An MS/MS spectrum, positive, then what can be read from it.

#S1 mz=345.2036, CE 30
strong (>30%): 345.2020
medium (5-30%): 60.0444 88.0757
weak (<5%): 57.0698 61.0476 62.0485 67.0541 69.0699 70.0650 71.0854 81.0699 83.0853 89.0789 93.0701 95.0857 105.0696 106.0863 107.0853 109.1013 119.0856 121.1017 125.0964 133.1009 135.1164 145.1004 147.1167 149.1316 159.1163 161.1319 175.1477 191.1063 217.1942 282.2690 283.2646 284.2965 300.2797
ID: Tentative composition C19H30NaO4+. Another ion of the same compound would help confirm this. Retention time: 268 s.

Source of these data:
Source: Medicago sativa (alfalfa silage)
Instrument: Thermo Orbitrap Exploris 120
Sample: treatment: no inoculation (water spray control); method: positive mode; material: alfalfa silage; sample source: CK Silage; chromatography: Reversed phase; Phenomenex Kinetex HILIC (50 x 2.1 mm, 2.6 μm); factor: No inoculation
Project: Silage-derived flavonoids reprogram rumen microbiota to improve milk fat synthesis via rumen-mammary gland axis
